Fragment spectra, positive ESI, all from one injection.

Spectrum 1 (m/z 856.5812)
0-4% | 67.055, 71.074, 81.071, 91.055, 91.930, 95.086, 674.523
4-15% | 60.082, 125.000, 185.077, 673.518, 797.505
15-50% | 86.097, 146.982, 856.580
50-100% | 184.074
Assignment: Ion formula probably C48H84NNaO8P+. Another ion of the same compound would help confirm this. Retention 12.8 min.

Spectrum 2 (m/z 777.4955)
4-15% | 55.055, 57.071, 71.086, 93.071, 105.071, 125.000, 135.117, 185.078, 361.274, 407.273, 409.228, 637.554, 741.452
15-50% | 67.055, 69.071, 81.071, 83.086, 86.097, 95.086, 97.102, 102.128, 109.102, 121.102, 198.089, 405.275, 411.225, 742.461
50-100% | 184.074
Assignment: Mass differences fit H2O + NH3 to 742.461. By mass alone: 95.086 C7H11+, 81.071 C6H9+, 69.071 C5H9+. Retention 13.0 min.

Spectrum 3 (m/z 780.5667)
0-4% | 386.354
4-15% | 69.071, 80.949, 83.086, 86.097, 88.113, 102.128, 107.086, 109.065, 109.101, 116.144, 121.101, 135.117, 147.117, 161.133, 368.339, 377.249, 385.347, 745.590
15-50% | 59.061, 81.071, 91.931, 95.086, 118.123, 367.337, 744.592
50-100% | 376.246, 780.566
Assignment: Mass differences fit HCl to 744.592. By mass alone: 118.123 C6H16NO+, 95.086 C7H11+, 59.061 C2H7N2+. Retention 15.4 min.

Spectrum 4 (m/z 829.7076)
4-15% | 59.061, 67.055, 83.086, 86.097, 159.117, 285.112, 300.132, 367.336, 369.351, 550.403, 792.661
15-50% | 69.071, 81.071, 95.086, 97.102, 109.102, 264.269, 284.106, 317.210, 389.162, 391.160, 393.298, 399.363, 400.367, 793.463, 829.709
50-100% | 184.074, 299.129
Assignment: By mass alone: 95.086 C7H11+, 81.071 C6H9+, 69.071 C5H9+. Retention 15.8 min.

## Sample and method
Organism or sample type: Homo sapiens
Acquired on: Q-Exactive
Preparation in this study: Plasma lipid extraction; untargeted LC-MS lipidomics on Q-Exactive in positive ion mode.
Clinical group: normal control
Method: positive mode LC-MS, Q-Exactive
Material: plasma
Title: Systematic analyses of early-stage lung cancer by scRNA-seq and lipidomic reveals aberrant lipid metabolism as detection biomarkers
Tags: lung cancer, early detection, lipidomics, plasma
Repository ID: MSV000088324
